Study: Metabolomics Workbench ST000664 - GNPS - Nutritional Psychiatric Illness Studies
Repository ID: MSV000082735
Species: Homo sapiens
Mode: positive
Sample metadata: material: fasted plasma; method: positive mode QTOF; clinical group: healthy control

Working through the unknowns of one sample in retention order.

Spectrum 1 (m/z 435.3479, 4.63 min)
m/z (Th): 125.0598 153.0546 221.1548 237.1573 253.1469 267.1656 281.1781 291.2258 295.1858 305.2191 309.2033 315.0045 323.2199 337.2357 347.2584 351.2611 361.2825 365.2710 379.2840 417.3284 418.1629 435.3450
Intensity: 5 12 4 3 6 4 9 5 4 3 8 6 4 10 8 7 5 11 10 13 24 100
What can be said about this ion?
Ion formula probably C27H47O4+. This scan alone may not settle the call.

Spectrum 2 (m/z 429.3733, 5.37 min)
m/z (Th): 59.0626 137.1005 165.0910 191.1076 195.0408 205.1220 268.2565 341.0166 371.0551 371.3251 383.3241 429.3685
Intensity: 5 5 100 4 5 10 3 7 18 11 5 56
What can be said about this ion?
Tentative formulas, best first: C29H49O2+, score 0.19.

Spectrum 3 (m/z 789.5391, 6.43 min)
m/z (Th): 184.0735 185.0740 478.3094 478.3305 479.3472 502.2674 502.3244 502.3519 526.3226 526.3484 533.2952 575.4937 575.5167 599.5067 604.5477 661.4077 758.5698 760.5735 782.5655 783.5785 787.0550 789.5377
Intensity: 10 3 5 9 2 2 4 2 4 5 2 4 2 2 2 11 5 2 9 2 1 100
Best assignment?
A weak lead: PS 35:3, C41H74NO10P, [M+NH4]+. This scan alone may not settle the call.
Peak assignments: 184.0735 C5H15NO4P+; 478.3305 C24H49NO6P+; 502.3519 C23H53NO8P+; 661.4077 C34H62O10P+; 789.5377 C41H78N2O10P+ precursor

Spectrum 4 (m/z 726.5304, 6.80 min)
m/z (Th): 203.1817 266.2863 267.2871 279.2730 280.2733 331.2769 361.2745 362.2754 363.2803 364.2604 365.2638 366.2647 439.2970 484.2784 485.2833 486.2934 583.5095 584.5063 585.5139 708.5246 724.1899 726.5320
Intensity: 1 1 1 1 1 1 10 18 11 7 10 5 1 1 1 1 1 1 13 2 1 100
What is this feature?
A weak lead: PE O-36:5, C41H74NO7P, [M+H]+. The selected precursor is its M+2 isotope peak.

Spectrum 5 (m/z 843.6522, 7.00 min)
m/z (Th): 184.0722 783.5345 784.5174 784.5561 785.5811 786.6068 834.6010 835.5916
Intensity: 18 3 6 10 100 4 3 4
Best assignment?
Ion formula probably C47H92N2O8P+.
Peak assignments: 785.5811 C43H82N2O8P+ (loss of C4H10); 786.6068 C44H85NO8P+ (loss of C3H7N)

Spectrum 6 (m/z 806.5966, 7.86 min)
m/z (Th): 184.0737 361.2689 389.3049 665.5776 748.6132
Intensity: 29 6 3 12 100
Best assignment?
Ion formula probably C47H85NO7P+.

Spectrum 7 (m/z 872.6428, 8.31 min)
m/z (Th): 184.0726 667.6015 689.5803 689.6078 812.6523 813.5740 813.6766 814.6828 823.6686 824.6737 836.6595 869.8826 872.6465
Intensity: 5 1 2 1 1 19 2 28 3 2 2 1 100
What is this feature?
Ion formula C50H92NNaO7P+; adduct and structure open.

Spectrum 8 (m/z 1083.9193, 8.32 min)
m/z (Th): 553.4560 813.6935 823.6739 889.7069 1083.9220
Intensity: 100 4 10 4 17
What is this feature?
Ion formula C70H124NaO6+; adduct and structure open. Another ion of the same compound would help confirm this. Some main peaks are unassigned, so the spectrum may be mixed.

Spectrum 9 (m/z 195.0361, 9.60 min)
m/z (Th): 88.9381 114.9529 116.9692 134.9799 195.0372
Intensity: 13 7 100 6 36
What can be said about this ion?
Reads as inorganic or metal-containing ion.

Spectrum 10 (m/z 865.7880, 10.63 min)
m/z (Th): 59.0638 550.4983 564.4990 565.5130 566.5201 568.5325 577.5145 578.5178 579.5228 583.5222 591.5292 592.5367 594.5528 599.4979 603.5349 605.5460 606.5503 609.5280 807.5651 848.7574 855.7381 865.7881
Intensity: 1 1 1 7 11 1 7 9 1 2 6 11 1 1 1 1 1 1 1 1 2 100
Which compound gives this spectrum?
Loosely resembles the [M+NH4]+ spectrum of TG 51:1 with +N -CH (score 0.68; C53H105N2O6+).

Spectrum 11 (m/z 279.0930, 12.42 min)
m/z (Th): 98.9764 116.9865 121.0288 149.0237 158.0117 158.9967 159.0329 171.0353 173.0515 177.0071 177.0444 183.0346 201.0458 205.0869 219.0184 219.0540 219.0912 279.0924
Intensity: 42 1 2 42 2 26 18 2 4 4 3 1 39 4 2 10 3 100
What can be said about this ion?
Ion formula C18H16OP+; adduct and structure open.

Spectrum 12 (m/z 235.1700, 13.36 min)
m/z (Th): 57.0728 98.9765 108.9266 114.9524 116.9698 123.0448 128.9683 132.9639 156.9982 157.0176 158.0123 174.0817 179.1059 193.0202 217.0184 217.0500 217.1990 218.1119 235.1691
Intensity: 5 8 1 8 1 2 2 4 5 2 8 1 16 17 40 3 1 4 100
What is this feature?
Ion C15H23O2+, likely [M+H]+ of C15H22O2; structure open.

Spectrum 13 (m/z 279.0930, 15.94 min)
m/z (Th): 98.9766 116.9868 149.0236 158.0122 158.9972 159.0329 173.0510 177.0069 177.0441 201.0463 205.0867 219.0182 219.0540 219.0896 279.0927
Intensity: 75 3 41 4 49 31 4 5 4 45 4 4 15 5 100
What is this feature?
Ion formula C18H16OP+; adduct and structure open. Some main peaks are unassigned, so the spectrum may be mixed.

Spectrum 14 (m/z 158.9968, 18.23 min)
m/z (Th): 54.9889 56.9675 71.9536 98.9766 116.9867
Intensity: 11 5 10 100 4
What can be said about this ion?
Reads as inorganic or metal-containing ion.

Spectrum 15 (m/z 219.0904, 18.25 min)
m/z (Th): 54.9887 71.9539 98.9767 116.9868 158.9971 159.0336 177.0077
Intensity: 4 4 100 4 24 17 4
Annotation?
Reads as metal adduct ion.

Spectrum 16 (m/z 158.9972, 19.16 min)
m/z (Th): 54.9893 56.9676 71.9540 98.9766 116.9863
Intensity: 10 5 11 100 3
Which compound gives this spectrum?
Reads as inorganic or metal-containing ion.

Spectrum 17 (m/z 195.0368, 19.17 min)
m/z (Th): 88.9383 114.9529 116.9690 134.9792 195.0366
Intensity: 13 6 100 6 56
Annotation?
Reads as inorganic or metal-containing ion.

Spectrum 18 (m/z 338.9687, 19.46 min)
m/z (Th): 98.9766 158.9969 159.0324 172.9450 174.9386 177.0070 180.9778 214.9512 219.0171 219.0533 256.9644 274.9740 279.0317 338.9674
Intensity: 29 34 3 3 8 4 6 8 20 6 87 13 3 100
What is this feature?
Reads as inorganic or metal-containing ion.
